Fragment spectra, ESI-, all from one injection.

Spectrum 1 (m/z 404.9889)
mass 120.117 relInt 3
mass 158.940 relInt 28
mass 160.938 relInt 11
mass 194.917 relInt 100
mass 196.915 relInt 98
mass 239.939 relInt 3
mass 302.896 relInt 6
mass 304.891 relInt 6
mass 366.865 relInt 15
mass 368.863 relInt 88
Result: Likely inorganic or metal-containing ion. The spectrum may be mixed. Eluted at 0.4 min. Collision energy 57.

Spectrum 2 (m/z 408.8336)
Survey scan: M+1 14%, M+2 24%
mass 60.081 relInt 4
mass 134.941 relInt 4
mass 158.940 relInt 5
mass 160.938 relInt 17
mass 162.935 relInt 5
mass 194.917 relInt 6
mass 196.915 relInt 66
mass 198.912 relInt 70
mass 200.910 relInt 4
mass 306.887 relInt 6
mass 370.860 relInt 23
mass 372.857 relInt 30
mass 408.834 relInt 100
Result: Likely inorganic or metal-containing ion. Eluted at 0.3 min. Collision energy 57.

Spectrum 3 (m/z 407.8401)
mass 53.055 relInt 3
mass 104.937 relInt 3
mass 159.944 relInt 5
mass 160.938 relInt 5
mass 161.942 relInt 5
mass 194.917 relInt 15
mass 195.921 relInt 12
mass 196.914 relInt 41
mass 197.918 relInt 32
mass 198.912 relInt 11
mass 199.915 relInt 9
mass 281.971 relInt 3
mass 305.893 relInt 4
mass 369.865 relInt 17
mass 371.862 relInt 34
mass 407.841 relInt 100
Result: Likely inorganic or metal-containing ion. Eluted at 0.3 min. Collision energy 57.

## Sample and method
MS platform: Thermo Q Exactive HF hybrid Orbitrap
This injection: run type: medium control; medium: Brain Heart Infusion; dose: 20 µM; material: bacterial growth medium; chromatography: HILIC; ACQUITY UPLC BEH Amide (150 x 2.1mm,1.7um); sample source: bacterial growth media
Title: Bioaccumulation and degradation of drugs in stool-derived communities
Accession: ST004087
